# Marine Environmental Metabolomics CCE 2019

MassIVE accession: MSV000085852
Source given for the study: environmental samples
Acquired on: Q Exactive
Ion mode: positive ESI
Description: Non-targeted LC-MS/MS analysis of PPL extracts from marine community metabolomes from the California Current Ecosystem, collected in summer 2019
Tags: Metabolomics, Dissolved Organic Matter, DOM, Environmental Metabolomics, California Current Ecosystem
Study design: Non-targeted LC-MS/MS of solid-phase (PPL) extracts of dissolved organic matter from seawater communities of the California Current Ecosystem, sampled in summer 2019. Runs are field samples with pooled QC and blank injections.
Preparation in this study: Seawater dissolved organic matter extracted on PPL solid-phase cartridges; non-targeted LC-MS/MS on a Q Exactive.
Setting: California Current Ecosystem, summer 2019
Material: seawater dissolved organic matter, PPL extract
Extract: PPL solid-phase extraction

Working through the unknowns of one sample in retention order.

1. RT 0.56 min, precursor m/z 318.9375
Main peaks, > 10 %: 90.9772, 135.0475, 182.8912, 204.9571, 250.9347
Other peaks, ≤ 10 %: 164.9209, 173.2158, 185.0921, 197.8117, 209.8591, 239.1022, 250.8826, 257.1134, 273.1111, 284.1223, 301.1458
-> Likely inorganic or metal-containing ion. (p = 0.80)

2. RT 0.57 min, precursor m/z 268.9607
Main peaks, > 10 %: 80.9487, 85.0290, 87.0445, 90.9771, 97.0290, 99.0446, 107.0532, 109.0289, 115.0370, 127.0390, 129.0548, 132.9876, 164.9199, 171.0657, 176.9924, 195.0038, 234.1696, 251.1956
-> Likely inorganic or metal-containing ion. A better scan would help confirm this. (p = 0.78)

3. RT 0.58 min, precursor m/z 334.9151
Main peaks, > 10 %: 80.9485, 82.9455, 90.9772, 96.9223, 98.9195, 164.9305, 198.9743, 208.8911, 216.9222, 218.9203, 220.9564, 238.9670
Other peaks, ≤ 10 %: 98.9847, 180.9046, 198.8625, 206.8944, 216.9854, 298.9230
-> Likely inorganic or metal-containing ion. (p = 0.80)

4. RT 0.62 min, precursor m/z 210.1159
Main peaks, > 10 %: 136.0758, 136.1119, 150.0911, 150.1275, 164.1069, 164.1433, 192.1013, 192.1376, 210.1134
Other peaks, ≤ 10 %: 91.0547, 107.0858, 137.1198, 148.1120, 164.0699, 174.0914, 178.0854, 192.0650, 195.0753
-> Tentative composition C8H20NO3S+. This ion alone may not settle the call.

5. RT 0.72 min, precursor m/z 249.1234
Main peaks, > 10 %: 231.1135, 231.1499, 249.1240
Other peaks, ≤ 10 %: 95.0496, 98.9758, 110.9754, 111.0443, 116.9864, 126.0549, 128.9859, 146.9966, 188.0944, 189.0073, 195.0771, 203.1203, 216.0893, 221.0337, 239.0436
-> Tentative composition C13H17N2O3+. (p = 0.89).
Assigned peaks: 249.1240 = C13H17N2O3+ precursor; 231.1135 = C13H15N2O2+; 195.0771 = C9H11N2O3+; 126.0549 = C6H8NO2+; 111.0443 = C6H7O2+; 95.0496 = C6H7O+

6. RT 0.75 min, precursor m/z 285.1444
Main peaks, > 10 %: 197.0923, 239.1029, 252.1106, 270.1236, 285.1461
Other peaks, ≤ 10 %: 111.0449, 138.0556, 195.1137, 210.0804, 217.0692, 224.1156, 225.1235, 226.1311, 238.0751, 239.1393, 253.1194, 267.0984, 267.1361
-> Ion formula C13H21N2O5+; adduct and structure open. Class: Carboxylic acids and derivatives. (p = 1.00).
Assigned peaks: 285.1461 = C13H21N2O5+ precursor; 253.1194 = C12H17N2O4+; 252.1106 = C12H16N2O4+•; 239.1393 = C12H19N2O3+; 239.1029 = C11H15N2O4+; 226.1311 = C11H18N2O3+•; 225.1235 = C11H17N2O3+; 224.1156 = C11H16N2O3+•; 197.0923 = C9H13N2O3+; 195.1137 = C10H15N2O2+; 138.0556 = C7H8NO2+; 111.0449 = C6H7O2+

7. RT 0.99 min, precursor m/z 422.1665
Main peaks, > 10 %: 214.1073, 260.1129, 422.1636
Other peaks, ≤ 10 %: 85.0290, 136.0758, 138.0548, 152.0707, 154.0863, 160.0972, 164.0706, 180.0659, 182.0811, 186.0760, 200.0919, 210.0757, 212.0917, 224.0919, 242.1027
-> C17H28NO11+; most likely C17H27NO11 as [M+H]+. No structure assigned. (p = 0.85).
Assigned peaks: 422.1636 = C17H28NO11+ precursor; 260.1129 = C11H18NO6+; 224.0919 = C11H14NO4+; 214.1073 = C10H16NO4+; 182.0811 = C9H12NO3+; 160.0972 = C7H14NO3+; 152.0707 = C8H10NO2+; 85.0290 = C4H5O2+

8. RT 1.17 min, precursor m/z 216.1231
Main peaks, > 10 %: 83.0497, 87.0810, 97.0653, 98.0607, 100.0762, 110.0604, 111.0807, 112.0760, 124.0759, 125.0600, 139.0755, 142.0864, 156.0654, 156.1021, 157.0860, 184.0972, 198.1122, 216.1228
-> C10H18NO4+; most likely C10H17NO4 as [M+H]+. No structure assigned. (p = 0.88).
Assigned peaks: 216.1228 = C10H18NO4+ precursor; 198.1122 = C10H16NO3+; 184.0972 = C9H14NO3+; 157.0860 = C8H13O3+; 156.1021 = C8H14NO2+; 156.0654 = C7H10NO3+; 142.0864 = C7H12NO2+; 139.0755 = C8H11O2+; 125.0600 = C7H9O2+; 124.0759 = C7H10NO+; 112.0760 = C6H10NO+; 111.0807 = C7H11O+; 110.0604 = C6H8NO+; 100.0762 = C5H10NO+; 98.0607 = C5H8NO+; 97.0653 = C6H9O+; 87.0810 = C5H11O+; 83.0497 = C5H7O+

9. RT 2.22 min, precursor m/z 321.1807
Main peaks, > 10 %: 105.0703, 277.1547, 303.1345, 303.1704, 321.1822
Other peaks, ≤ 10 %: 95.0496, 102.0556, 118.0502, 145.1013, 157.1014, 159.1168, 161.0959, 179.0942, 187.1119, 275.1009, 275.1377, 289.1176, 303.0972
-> Tentative composition C17H25N2O4+. (p = 0.88).
Assigned peaks: 321.1822 = C17H25N2O4+ precursor; 303.1704 = C17H23N2O3+; 277.1547 = C15H21N2O3+; 187.1119 = C13H15O+; 179.0942 = C10H13NO2+•; 161.0959 = C11H13O+; 159.1168 = C12H15+; 157.1014 = C12H13+; 145.1013 = C11H13+; 118.0502 = C4H8NO3+; 105.0703 = C8H9+; 102.0556 = C4H8NO2+; 95.0496 = C6H7O+

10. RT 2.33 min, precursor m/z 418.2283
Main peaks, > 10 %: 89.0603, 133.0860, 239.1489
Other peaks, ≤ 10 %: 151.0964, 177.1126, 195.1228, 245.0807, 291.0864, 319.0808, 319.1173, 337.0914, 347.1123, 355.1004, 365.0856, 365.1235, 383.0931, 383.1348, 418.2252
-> Fragments with one fitting formula: 133.0860 C6H13O3+, 89.0603 C4H9O2+. Possible markers: 133.0860 (polyethylene glycol unit), 89.0603 (polyethylene glycol unit).

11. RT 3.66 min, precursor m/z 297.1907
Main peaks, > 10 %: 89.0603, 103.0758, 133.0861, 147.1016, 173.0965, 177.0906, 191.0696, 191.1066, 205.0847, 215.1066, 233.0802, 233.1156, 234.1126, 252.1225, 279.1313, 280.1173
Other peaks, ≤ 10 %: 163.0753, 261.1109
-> Ranked ion formulas (unconfirmed): C13H29O7+ 0.44. Fragments with one fitting formula: 147.1016 C7H15O3+, 133.0861 C6H13O3+, 103.0758 C5H11O2+, 89.0603 C4H9O2+. Possible markers: 133.0861 (polyethylene glycol unit), 89.0603 (polyethylene glycol unit).

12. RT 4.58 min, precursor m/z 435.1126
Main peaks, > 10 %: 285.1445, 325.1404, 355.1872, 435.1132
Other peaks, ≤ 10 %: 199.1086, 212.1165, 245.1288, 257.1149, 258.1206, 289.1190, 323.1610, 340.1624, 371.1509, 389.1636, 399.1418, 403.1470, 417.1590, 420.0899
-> No confident match or formula.

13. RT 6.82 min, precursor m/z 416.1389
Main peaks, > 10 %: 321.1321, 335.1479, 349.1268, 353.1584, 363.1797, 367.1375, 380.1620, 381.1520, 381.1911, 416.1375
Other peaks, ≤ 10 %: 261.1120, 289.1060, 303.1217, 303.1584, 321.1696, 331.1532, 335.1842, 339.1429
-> Unassigned.

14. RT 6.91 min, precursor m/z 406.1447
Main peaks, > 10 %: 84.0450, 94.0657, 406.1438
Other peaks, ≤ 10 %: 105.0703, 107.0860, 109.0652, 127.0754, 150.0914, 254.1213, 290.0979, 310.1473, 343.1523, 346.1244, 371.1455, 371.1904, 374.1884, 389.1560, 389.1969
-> Fragments with one fitting formula: 94.0657 C6H8N+, 84.0450 C4H6NO+. Possible markers: 84.0450 (glutamate or glutamine fragment).

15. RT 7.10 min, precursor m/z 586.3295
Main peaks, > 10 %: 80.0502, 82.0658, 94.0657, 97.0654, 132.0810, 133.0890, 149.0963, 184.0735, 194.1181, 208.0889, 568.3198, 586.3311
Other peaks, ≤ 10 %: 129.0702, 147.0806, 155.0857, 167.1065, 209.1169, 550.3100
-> Ranked ion formulas (unconfirmed): C33H49NO6P+ 0.84. Under C33H49NO6P+: main product ions: 568.3198 C33H47NO5P+, 550.3100 C33H45NO4P+, 194.1181 C11H16NO2+, 184.0735 C5H15NO4P+, 167.1065 C10H15O2+, 155.0857 C12H11+, 149.0963 C10H13O+, 147.0806 C10H11O+, 132.0810 C9H10N+, 129.0702 C10H9+, 97.0654 C6H9O+, 94.0657 C6H8N+, 82.0658 C5H8N+, 80.0502 C5H6N+. Mass differences fit H2O to 568.3198.

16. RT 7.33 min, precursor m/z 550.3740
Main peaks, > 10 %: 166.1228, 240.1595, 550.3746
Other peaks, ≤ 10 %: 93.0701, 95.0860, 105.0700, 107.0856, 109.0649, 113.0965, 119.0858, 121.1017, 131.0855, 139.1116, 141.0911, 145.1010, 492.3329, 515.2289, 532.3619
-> Tentative composition C31H52NO7+. (p = 0.77).
Assigned peaks: 550.3746 = C31H52NO7+ precursor; 492.3329 = C28H46NO6+; 240.1595 = C13H22NO3+; 166.1228 = C10H16NO+; 141.0911 = C8H13O2+; 119.0858 = C9H11+; 113.0965 = C7H13O+

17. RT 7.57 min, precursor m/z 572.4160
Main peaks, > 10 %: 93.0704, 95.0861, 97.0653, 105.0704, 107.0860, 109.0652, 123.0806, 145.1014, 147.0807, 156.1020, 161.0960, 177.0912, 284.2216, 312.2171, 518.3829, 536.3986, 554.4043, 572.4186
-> Ion formula C31H58NO8+; adduct and structure open. This ion alone may not settle the call. (p = 0.91).
Assigned peaks: 572.4186 = C31H58NO8+ precursor; 312.2171 = C17H30NO4+; 177.0912 = C11H13O2+; 161.0960 = C11H13O+; 156.1020 = C8H14NO2+; 147.0807 = C10H11O+; 145.1014 = C11H13+; 123.0806 = C8H11O+; 109.0652 = C7H9O+; 107.0860 = C8H11+; 105.0704 = C8H9+; 97.0653 = C6H9O+; 95.0861 = C7H11+; 93.0704 = C7H9+

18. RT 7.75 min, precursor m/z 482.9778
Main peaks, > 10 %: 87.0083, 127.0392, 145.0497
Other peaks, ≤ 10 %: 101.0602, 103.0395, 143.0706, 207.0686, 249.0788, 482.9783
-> Fragments with one fitting formula: 127.0392 C6H7O3+, 87.0083 C3H3O3+.

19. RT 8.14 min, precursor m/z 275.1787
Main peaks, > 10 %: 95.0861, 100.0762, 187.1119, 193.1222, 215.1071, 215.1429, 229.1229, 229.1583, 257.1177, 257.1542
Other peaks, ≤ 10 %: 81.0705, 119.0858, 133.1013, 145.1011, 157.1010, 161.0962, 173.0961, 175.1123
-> Ranked ion formulas (unconfirmed): C13H27N2O2S+ 0.22. Fragments with one fitting formula: 133.1013 C10H13+, 119.0858 C9H11+, 100.0762 C5H10NO+, 95.0861 C7H11+, 81.0705 C6H9+.

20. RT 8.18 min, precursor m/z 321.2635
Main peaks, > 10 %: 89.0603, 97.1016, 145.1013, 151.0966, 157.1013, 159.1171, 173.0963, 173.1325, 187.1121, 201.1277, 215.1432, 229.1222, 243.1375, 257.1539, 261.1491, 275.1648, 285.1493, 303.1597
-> Tentatively 2-[2-[2-(2-nonoxyethoxy)ethoxy]ethoxy]ethanol, CCCCCCCCCOCCOCCOCCOCCO or a related isomer (C17H36O5, [M+H]+).

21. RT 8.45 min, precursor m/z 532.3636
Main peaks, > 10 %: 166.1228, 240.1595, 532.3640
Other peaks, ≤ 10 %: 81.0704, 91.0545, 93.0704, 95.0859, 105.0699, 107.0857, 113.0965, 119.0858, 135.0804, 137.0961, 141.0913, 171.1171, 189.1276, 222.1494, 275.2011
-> Tentative composition C31H50NO6+. (p = 0.61).
Assigned peaks: 532.3640 = C31H50NO6+ precursor; 240.1595 = C13H22NO3+; 166.1228 = C10H16NO+; 113.0965 = C7H13O+

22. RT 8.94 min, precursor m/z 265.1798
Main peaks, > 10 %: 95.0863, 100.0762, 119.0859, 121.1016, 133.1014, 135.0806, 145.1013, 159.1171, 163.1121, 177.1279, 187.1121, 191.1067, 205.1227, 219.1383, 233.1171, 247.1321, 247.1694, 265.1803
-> Ion formula C16H25O3+; adduct and structure open. (p = 1.00).
Assigned peaks: 265.1803 = C16H25O3+ precursor; 247.1694 = C16H23O2+; 219.1383 = C14H19O2+; 205.1227 = C13H17O2+; 191.1067 = C12H15O2+; 187.1121 = C13H15O+; 177.1279 = C12H17O+; 163.1121 = C11H15O+; 159.1171 = C12H15+; 145.1013 = C11H13+; 135.0806 = C9H11O+; 133.1014 = C10H13+; 121.1016 = C9H13+; 119.0859 = C9H11+; 95.0863 = C7H11+

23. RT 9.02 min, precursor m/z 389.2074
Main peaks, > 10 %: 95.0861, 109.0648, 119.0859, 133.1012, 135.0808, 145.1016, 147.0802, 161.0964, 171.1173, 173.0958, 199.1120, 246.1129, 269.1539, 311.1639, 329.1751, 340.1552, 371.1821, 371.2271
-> Ranked ion formulas (unconfirmed): C21H29N2O5+ 0.31. Fragments with one fitting formula: 171.1173 C13H15+, 161.0964 C11H13O+, 145.1016 C11H13+, 135.0808 C9H11O+, 133.1012 C10H13+, 119.0859 C9H11+, 109.0648 C7H9O+, 95.0861 C7H11+.

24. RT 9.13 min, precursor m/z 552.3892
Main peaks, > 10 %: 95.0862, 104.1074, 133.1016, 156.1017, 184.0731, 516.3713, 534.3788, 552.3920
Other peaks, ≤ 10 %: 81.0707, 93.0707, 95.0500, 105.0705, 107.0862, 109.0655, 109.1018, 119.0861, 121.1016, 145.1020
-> Fragments with one fitting formula: 145.1020 C11H13+, 133.1016 C10H13+, 121.1016 C9H13+, 119.0861 C9H11+, 109.1018 C8H13+, 109.0655 C7H9O+, 107.0862 C8H11+, 105.0705 C8H9+, 104.1074 C5H14NO+, 95.0862 C7H11+. Possible markers: 104.1074 (choline).

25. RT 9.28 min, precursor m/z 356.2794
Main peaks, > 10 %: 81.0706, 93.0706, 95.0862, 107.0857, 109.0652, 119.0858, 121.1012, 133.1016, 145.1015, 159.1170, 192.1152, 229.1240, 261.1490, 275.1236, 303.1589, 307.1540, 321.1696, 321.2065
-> Tentative composition C20H38NO4+. (p = 0.87).
Assigned peaks: 192.1152 = C12H16O2+•; 159.1170 = C12H15+; 145.1015 = C11H13+; 133.1016 = C10H13+; 121.1012 = C9H13+; 119.0858 = C9H11+; 109.0652 = C7H9O+; 107.0857 = C8H11+; 95.0862 = C7H11+; 93.0706 = C7H9+; 81.0706 = C6H9+
